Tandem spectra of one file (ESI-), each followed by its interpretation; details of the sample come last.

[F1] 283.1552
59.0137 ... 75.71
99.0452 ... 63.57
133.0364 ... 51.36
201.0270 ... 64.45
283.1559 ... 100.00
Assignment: Ion formula probably C15H23O5-. Estimated probability 0.70. The spectrum may be mixed. RT 270 s. CE 30.
Annotated peaks: 59.0137 C2H3O2-; 99.0452 C5H7O2-; 283.1559 precursor

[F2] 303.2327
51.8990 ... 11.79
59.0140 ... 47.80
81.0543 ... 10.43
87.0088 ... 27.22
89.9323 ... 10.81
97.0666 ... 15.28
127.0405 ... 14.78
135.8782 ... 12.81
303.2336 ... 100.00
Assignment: Likely formula C20H32O2 ([M-H]-, ion C20H31O2-). The spectrum may be mixed. RT 270 s. CE 30.

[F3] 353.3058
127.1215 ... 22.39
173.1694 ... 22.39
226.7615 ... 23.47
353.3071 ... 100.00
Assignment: Ion formula probably C22H41O3-. This scan alone may not settle the call. The spectrum may be mixed. RT 269 s. CE 30.

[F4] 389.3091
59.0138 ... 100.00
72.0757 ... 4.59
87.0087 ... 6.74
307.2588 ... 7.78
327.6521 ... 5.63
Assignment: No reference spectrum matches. Candidate ion formulas, none certain: C22H45O3S- (score 0.24, explains 63%). The spectrum may be mixed. RT 270 s. CE 30.

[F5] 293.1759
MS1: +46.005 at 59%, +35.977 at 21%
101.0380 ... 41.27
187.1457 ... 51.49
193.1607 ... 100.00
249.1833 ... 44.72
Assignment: Likely formula C17H26O4 ([M-H]-, ion C17H25O4-). RT 271 s. CE 30.

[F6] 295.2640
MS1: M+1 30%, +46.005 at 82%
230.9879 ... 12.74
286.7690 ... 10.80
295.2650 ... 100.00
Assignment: Ion formula probably C19H35O2-. This ion alone may not settle the call. RT 270 s. CE 30.

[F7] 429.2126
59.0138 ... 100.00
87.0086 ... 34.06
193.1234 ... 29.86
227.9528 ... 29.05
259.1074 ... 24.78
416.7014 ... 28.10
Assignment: Ion formula probably C21H33O9-. This scan alone may not settle the call. Estimated probability 0.89. The spectrum may be mixed. RT 271 s. CE 30.
Annotated peaks: 59.0138 C2H3O2-; 87.0086 C3H3O3-; 193.1234 C12H17O2-

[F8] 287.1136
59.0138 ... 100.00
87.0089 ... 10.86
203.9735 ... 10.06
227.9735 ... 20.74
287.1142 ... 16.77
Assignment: Ion formula probably C13H19O7-. Estimated probability 0.56. The spectrum may be mixed. RT 270 s. CE 30.
Annotated peaks: 59.0138 C2H3O2-; 87.0089 C3H3O3-; 287.1142 precursor

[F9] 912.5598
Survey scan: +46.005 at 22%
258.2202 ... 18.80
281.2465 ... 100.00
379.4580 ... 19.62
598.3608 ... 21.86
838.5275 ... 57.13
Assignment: Ion formula probably C48H83NO13P-. This ion alone may not settle the call. RT 269 s. CE 30.

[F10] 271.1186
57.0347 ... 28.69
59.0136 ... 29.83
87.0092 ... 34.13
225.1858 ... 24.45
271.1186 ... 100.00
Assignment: Ion formula probably C13H19O6-. Estimated probability 0.89. The spectrum may be mixed. RT 270 s. CE 30.
Annotated peaks: 57.0347 C3H5O-; 59.0136 C2H3O2-; 87.0092 C3H3O3-; 271.1186 precursor

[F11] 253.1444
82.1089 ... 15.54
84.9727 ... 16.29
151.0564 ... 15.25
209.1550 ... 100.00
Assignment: Likely formula C14H22O4 ([M-H]-, ion C14H21O4-). Estimated probability 0.85. The spectrum may be mixed. RT 271 s. CE 30.
Structure candidates for C14H22O4 [M-H]-, most likely first: C=C1C(=O)OC(CCCCCCCC)C1C(=O)O (26%); 4-methyl-2-octyl-5-oxo-2H-furan-3-carboxylic acid, CCCCCCCCC1OC(=O)C(C)=C1C(=O)O (3%); something else (71%)
Annotated peaks: 209.1550 C13H21O2- loss of CO2

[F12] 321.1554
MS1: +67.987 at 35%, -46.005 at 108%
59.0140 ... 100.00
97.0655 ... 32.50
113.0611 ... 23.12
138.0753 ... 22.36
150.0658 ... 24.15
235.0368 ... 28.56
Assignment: Ion formula probably C14H25O8-. Estimated probability 0.89. RT 271 s. CE 30.
Annotated peaks: 59.0140 C2H3O2-; 97.0655 C6H9O-; 113.0611 C6H9O2-

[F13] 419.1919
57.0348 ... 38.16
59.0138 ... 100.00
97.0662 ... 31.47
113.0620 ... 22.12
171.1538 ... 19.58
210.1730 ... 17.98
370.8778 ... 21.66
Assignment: Ion formula C19H31O10-; adduct and structure open. This scan alone may not settle the call. Estimated probability 0.93. The spectrum may be mixed. RT 271 s. CE 30.
Annotated peaks: 57.0348 C3H5O-; 59.0138 C2H3O2-; 97.0662 C6H9O-

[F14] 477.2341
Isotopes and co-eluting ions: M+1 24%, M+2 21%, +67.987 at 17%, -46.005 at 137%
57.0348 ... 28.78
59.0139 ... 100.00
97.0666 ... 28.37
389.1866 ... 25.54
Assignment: Ion formula probably C22H37O11-. Estimated probability 0.64. RT 270 s. CE 30.
Annotated peaks: 57.0348 C3H5O-; 59.0139 C2H3O2-; 97.0666 C6H9O-

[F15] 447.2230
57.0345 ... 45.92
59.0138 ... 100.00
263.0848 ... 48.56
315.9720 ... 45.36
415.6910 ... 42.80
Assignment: Ion formula C21H35O10-; adduct and structure open. This scan alone may not settle the call. Estimated probability 0.95. The spectrum may be mixed. RT 271 s. CE 30.
Annotated peaks: 57.0345 C3H5O-; 59.0138 C2H3O2-

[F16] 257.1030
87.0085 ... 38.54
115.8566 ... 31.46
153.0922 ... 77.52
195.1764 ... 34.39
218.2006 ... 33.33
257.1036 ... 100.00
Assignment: Ion formula probably C12H17O6-. Estimated probability 0.51. The spectrum may be mixed. RT 270 s. CE 30.
Annotated peaks: 87.0085 C3H3O3-; 153.0922 C9H13O2-; 257.1036 precursor

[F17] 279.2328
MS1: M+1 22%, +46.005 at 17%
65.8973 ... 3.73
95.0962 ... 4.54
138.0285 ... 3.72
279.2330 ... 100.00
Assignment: Ion formula C18H31O2-; adduct and structure open. This scan alone may not settle the call. RT 270 s. CE 30.

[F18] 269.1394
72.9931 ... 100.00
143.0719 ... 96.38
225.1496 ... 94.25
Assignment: Ion formula probably C14H21O5-. This scan alone may not settle the call. Estimated probability 0.80. The spectrum may be mixed. RT 270 s. CE 30.
Annotated peaks: 72.9931 C2HO3-; 143.0719 C7H11O3-; 225.1496 C13H21O3- loss of CO2

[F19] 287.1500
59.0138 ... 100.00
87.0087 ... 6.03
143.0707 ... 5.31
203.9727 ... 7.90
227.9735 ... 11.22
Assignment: Ion formula probably C14H23O6-. Estimated probability 0.57. The spectrum may be mixed. RT 270 s. CE 30.
Annotated peaks: 59.0138 C2H3O2-; 87.0087 C3H3O3-; 143.0707 C7H11O3-

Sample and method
Organism: Caenorhabditis elegans
Mass spectrometer: Thermo Orbitrap ID-X Tribrid
Run details: method: negative mode lipidomics, C18; medium: NGM plates with OP50, 51 mM NaCl; genotype: osm-8(dr170) ptr-23(dr180) double mutant; material: whole worms (day 1 adults); time: day 1 adult; sample source: C.Elegans tissue
Study: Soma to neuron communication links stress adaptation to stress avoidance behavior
